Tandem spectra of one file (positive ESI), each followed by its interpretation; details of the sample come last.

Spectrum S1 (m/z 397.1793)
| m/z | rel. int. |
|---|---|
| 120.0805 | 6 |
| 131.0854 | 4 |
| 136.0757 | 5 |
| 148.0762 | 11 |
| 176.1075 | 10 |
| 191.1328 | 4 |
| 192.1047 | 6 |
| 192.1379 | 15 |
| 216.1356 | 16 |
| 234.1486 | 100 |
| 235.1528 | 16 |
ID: Tentative composition C19H29N2O5S+. Estimated probability 0.81. tR 220 s.
Peak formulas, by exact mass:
234.1486: C14H20NO2+ (loss of C5H9NO3S)
192.1379: C12H18NO+
192.1047: C8H18NO2S+
176.1075: C11H14NO+
148.0762: C9H10NO+
136.0757: C8H10NO+
120.0805: C8H10N+

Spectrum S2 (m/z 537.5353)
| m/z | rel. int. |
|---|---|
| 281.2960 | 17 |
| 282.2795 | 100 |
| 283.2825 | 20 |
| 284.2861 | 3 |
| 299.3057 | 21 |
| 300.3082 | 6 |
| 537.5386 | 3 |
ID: [M+H]+ of C34H68N2O2; a weak lead is N-[2-(hexadecanoylamino)ethyl]hexadecanamide, CCCCCCCCCCCCCCCC(=O)NCCNC(=O)CCCCCCCCCCCCCCC or something close to it. Class: Fatty Acyls. Estimated probability 0.68. tR 684 s.
Peak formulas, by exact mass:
537.5386: precursor
299.3057: C18H39N2O+
282.2795: C18H36NO+
Structure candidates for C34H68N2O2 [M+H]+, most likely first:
N-[2-(hexadecanoylamino)ethyl]hexadecanamide, CCCCCCCCCCCCCCCC(=O)NCCNC(=O)CCCCCCCCCCCCCCC: 68%
not listed: 32%

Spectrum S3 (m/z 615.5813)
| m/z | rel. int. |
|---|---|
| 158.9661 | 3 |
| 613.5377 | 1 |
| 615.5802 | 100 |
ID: Likely inorganic or metal-containing ion. A better scan would help confirm this. Estimated probability 0.78. tR 703 s.

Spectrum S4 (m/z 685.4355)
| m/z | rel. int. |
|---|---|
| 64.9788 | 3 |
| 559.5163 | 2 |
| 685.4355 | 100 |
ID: Likely Tris(2,4-di-tert-butylphenyl)phosphate, CC(C)(C)c1ccc(OP(=O)(Oc2ccc(C(C)(C)C)cc2C(C)(C)C)Oc2ccc(C(C)(C)C)cc2C(C)(C)C)c(C(C)(C)C)c1 (C42H63O4P, [M+Na]+). This ion alone may not settle the call. Estimated probability 0.78. tR 682 s.

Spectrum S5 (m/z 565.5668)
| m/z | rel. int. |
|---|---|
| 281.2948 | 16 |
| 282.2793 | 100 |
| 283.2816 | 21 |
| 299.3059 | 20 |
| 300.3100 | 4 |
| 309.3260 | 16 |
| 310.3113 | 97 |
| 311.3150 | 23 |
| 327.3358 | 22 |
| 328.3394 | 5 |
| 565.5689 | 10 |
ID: Likely N-[2-(hexadecanoylamino)ethyl]octadecanamide, CCCCCCCCCCCCCCCCCC(=O)NCCNC(=O)CCCCCCCCCCCCCCC or a close isomer (C36H72N2O2, [M+H]+). Class: Fatty Acyls. Estimated probability 0.73. tR 579 s.
Peak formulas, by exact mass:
565.5689: precursor
327.3358: C20H43N2O+
309.3260: C20H41N2+
299.3059: C18H39N2O+
282.2793: C18H36NO+
281.2948: C18H37N2+
Structure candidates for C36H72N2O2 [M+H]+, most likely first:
N-[2-(hexadecanoylamino)ethyl]octadecanamide, CCCCCCCCCCCCCCCCCC(=O)NCCNC(=O)CCCCCCCCCCCCCCC: 73%
not listed: 27%

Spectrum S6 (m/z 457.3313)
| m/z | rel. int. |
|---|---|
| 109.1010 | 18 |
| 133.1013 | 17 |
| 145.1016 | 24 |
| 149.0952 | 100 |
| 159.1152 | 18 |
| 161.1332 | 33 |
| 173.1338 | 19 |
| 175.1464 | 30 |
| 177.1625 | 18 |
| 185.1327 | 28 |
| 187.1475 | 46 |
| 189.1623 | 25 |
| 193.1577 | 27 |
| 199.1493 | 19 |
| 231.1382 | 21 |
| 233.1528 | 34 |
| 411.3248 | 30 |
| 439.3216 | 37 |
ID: Ion C29H45O4+, likely [M+H]+ of C29H44O4; structure open. Estimated probability 0.84. tR 380 s.
Peak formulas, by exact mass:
411.3248: C28H43O2+ (loss of CH2O2)
233.1528: C15H21O2+
231.1382: C15H19O2+
193.1577: C13H21O+
189.1623: C14H21+
187.1475: C14H19+
185.1327: C14H17+
177.1625: C13H21+
149.0952: C10H13O+
145.1016: C11H13+
133.1013: C10H13+
109.1010: C8H13+
Structure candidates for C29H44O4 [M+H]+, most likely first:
30-Norhederagenin, C=C1CCC2(C(=O)O)CCC3(C)C(=CCC4C5(C)CCC(O)C(C)(CO)C5CCC43C)C2C1: 11%
CC(C)=CCCC1=C2C(CC3(C)C2CC(O)C2C4(C)CCC(O)C(C)C4CCC23C)OC1=O: 4%
not listed: 85%

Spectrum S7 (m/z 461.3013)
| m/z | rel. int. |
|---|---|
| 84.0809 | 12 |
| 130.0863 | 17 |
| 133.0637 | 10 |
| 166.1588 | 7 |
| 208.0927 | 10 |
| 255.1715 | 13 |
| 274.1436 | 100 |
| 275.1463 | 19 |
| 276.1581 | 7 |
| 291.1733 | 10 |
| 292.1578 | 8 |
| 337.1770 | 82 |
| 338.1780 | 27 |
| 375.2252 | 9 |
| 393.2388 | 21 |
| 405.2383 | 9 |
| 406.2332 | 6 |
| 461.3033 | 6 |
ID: Ion C26H41N2O5+, likely [M+H]+ of C26H40N2O5; structure open. Estimated probability 0.84. tR 299 s.
Peak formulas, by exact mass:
461.3033: precursor
405.2383: C22H33N2O5+ (loss of C4H8)
393.2388: C21H33N2O5+ (loss of C5H8)
375.2252: C21H31N2O4+ (loss of C5H10O)
276.1581: C16H22NO3+ (loss of C10H19NO2)
274.1436: C16H20NO3+ (loss of C10H21NO2)
166.1588: C11H20N+
133.0637: C9H9O+
130.0863: C6H12NO2+
84.0809: C5H10N+

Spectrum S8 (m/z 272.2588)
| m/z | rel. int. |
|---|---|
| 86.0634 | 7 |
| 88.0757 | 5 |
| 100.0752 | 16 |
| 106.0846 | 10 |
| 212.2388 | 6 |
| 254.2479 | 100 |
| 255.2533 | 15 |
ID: Ion C16H34NO2+, likely [M+H]+ of C16H33NO2; structure open. Estimated probability 0.80. tR 325 s.
Peak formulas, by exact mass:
254.2479: C16H32NO+ (loss of H2O)
100.0752: C5H10NO+ (loss of C11H24O)
88.0757: C4H10NO+ (loss of C12H24O)
Structure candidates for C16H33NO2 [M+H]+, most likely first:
CCCCCCCCCCCCN1CCOC(O)C1 (in silico): 11%
not listed: 89%

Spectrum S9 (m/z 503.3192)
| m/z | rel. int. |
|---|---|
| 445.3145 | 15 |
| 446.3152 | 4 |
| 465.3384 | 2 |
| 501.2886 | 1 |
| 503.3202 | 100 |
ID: Tentative composition C24H48NaO9+. A better scan would help confirm this. Estimated probability 0.72. tR 398 s.
Peak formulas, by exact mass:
503.3202: precursor
445.3145: C24H45O7+ (loss of H3NaO2)
Structure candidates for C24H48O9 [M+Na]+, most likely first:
CCCCCCCCCCOCCOCCOCCOCCOCCOCCOCC(=O)O: 29%
not listed: 71%

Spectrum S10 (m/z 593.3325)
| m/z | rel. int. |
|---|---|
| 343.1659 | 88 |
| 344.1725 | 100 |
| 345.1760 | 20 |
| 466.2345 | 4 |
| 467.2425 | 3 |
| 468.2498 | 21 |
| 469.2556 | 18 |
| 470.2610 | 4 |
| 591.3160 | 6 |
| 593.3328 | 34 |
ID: Ion C33H45N4O6+, likely [M+H]+ of C33H44N4O6; structure open. Class: Tetrapyrroles and derivatives. Estimated probability 0.73. tR 247 s.
Peak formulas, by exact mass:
593.3328: precursor
344.1725: C19H24N2O4+•
343.1659: C19H23N2O4+
Structure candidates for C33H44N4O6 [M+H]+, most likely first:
CCC1=C(C)C(Cc2[nH]c(C=C3N=C(CC4NC(=O)C(C)C4CC)C(C)=C3CCC(=O)O)c(CCC(=O)O)c2C)NC1=O (in silico): 16%
not listed: 84%

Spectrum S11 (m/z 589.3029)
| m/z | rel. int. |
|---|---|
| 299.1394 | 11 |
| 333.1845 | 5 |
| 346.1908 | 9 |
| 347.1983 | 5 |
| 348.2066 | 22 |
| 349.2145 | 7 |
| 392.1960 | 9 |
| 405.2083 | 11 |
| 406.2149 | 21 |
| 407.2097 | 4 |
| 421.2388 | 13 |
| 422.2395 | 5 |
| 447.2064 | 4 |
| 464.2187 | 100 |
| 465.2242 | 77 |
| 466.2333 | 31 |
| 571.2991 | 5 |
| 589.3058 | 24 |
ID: Ion C33H41N4O6+, likely [M+H]+ of C33H40N4O6; structure open. Estimated probability 0.87. tR 278 s.
Peak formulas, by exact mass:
589.3058: precursor
466.2333: C26H32N3O5+ (loss of C7H9NO)
407.2097: C28H27N2O+ (loss of C5H14N2O5)
406.2149: C29H28NO+ (loss of C4H13N3O5)
405.2083: C29H27NO+•
392.1960: C23H26N3O3+ (loss of C10H15NO3)
349.2145: C24H29O2+
348.2066: C22H26N3O+
346.1908: C22H24N3O+
333.1845: C23H25O2+
299.1394: C17H19N2O3+
Structure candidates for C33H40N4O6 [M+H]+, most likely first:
CC=C1C(=CC2=NC(=Cc3[nH]c(CC4NC(=O)C(CC)=C4C)c(C)c3CCC(=O)O)C(CCC(=O)O)=C2C)NC(=O)C1C (in silico): 13%
not listed: 87%

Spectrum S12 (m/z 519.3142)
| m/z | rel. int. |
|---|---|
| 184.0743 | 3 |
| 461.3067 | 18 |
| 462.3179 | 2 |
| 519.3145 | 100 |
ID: [M+Na]+ of C24H48O10; best candidate, uncertain: CCCCCCCCOCCOCCOCCOCCOCCOCCOCCOCC(=O)O. Class: Carboxylic acids and derivatives. Estimated probability 0.59. tR 355 s.
Peak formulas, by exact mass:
519.3145: precursor
461.3067: C22H46NaO8+ (loss of C2H2O2)
Structure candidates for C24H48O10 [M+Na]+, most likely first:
CCCCCCCCOCCOCCOCCOCCOCCOCCOCCOCC(=O)O: 59%
not listed: 41%

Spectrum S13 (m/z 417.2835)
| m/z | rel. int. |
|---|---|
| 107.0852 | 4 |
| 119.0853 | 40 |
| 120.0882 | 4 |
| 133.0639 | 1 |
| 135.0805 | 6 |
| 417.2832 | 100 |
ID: Tentative composition C20H42NaO7+. This ion alone may not settle the call. Estimated probability 0.58. tR 349 s.
Peak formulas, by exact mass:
417.2832: precursor
135.0805: C9H11O+
119.0853: C9H11+
107.0852: C8H11+

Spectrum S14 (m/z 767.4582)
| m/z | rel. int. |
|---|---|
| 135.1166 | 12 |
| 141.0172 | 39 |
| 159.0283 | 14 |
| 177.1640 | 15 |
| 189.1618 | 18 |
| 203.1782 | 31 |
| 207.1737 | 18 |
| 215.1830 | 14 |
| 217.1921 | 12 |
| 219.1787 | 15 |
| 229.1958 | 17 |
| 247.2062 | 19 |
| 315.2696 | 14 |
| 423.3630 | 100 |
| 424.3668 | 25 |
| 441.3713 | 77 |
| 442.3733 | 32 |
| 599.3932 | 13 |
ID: Composition C41H67O13+; not identified further. tR 327 s.

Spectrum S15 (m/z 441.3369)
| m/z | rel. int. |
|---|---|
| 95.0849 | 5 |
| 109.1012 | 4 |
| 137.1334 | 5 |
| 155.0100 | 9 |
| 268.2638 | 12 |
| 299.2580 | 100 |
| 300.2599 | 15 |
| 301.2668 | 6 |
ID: Tentative composition C29H45O3+. This ion alone may not settle the call. Estimated probability 0.71. tR 364 s.
Peak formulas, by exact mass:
299.2580: C18H35O3+ (loss of C11H10)
95.0849: C7H11+

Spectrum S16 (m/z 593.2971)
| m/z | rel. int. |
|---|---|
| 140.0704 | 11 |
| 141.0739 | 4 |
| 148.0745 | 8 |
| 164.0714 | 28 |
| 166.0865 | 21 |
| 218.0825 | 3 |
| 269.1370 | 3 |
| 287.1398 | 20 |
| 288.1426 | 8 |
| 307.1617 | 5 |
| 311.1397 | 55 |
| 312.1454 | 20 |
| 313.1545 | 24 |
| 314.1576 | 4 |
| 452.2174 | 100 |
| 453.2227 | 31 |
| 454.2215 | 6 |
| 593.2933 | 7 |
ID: Ion C32H41N4O7+, likely [M+H]+ of C32H40N4O7; structure open. Estimated probability 0.87. tR 216 s.
Peak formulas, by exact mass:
593.2933: precursor
452.2174: C25H30N3O5+ (loss of C7H11NO2)
313.1545: C18H21N2O3+
311.1397: C21H17N3+•
287.1398: C19H17N3+•
166.0865: C9H12NO2+
148.0745: C9H10NO+
140.0704: C7H10NO2+

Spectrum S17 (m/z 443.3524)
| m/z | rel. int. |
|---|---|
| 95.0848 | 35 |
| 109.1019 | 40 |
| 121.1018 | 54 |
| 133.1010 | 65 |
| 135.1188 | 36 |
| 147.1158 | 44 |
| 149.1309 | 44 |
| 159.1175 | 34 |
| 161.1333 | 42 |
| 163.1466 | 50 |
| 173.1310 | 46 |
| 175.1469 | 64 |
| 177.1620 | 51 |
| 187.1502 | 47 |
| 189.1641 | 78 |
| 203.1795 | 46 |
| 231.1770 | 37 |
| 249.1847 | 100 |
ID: Tentative composition C29H47O3+. A better scan would help confirm this. tR 395 s.

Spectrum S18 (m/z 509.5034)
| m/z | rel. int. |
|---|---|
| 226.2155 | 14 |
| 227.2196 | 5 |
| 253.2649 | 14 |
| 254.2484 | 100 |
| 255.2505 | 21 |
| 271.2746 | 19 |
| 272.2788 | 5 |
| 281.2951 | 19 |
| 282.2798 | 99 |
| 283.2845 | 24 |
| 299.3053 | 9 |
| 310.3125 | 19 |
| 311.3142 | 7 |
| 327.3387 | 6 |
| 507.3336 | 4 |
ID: Composition C32H65N2O2+; not identified further. tR 638 s.

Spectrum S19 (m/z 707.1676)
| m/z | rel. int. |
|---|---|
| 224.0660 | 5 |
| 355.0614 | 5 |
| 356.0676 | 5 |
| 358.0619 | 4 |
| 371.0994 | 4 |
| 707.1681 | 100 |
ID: Likely siloxane background ion. A better scan would help confirm this. Estimated probability 0.93. tR 575 s.

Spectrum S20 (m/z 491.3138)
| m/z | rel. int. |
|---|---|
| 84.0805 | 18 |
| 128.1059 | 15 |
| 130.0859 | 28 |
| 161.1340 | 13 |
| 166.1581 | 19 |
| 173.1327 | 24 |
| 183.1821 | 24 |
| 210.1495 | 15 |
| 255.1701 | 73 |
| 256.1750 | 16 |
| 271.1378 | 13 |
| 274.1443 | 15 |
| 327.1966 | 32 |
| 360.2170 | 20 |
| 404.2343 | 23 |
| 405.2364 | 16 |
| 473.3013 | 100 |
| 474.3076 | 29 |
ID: Tentative composition C27H43N2O6+. A better scan would help confirm this. Estimated probability 0.66. tR 295 s.
Peak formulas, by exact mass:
473.3013: C27H41N2O5+ (loss of H2O)
405.2364: C22H33N2O5+ (loss of C5H10O)
404.2343: C27H32O3+•
360.2170: C21H30NO4+ (loss of C6H13NO2)
327.1966: C24H25N+•
274.1443: C16H20NO3+
255.1701: C13H23N2O3+
173.1327: C13H17+
166.1581: C11H20N+
130.0859: C6H12NO2+
128.1059: C7H14NO+
84.0805: C5H10N+

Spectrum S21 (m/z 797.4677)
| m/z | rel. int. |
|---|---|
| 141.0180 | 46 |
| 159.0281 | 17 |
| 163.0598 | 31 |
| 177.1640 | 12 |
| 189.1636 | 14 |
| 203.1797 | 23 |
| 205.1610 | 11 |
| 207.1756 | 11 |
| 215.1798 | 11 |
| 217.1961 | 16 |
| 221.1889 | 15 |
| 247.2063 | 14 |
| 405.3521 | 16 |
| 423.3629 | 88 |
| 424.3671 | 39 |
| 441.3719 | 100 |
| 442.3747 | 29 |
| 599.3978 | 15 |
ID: [M+H]+ of C42H68O14; a weak lead is Soyasaponin III, CC1(C)CC(O)C2(C)CCC3(C)C(=CCC4C5(C)CCC(OC6OC(C(=O)O)C(O)C(O)C6OC6OC(CO)C(O)C(O)C6O)C(C)(CO)C5CCC43C)C2C1 or something close to it. Class: Prenol lipids. Estimated probability 0.69. tR 323 s.
Peak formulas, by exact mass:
599.3978: C29H59O12+ (loss of C13H10O2)
441.3719: C30H49O2+
423.3629: C30H47O+
405.3521: C30H45+
221.1889: C15H25O+
215.1798: C16H23+
203.1797: C15H23+
189.1636: C14H21+
177.1640: C13H21+
163.0598: C6H11O5+
159.0281: C6H7O5+
141.0180: C6H5O4+
Structure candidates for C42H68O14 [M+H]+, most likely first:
Soyasaponin III, CC1(C)CC(O)C2(C)CCC3(C)C(=CCC4C5(C)CCC(OC6OC(C(=O)O)C(O)C(O)C6OC6OC(CO)C(O)C(O)C6O)C(C)(CO)C5CCC43C)C2C1: 69%
CC1(C)CC2C3=CCC4C5(C)CCC(OC6OC(C(=O)O)C(O)C(O)C6OC6OC(CO)C(O)C(O)C6O)C(C)(CO)C5CCC4(C)C3(C)CCC2(C)CC1O: 7%
not listed: 24%

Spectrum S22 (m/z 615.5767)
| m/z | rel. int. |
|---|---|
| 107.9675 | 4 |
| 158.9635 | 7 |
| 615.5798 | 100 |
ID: Likely inorganic or metal-containing ion. Estimated probability 0.80. tR 699 s.

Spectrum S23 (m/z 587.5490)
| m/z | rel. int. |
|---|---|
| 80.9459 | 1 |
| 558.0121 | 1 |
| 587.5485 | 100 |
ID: Composition C36H72N2NaO2+; not identified further. This ion alone may not settle the call. tR 581 s.

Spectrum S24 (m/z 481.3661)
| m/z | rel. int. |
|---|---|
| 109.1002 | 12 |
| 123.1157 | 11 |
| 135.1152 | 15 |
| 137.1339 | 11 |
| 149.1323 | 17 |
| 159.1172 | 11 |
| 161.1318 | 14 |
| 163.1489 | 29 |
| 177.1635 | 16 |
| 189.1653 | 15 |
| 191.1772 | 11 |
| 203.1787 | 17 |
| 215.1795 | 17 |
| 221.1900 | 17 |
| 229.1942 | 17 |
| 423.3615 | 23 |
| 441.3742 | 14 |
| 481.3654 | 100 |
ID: Ion C30H50NaO3+, likely [M+Na]+ of C30H50O3; structure open. Estimated probability 0.83. tR 438 s.
Peak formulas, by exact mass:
481.3654: precursor
423.3615: C30H47O+ (loss of H3NaO2)
229.1942: C17H25+
221.1900: C15H25O+
215.1795: C16H23+
203.1787: C15H23+
177.1635: C13H21+
161.1318: C12H17+
159.1172: C12H15+
149.1323: C11H17+
123.1157: C9H15+
109.1002: C8H13+

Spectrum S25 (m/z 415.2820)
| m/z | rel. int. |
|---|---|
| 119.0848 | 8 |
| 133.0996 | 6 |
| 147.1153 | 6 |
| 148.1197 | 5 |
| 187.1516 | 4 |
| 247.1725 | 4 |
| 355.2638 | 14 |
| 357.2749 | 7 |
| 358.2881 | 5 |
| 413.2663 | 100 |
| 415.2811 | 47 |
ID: Composition C24H40NaO4+; not identified further. tR 362 s.

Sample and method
Sample origin: Mus musculus
Instrument: maXis
Method: C18 UHPLC maXis positive
Material: fecal pellet
Extract: 50% methanol
Time: post-injection day 9
Latitude and longitude as deposited: 34.15 N, 118.14 W
Genotype: ChAT-Cre
Treatment: control (no stimulation)
Data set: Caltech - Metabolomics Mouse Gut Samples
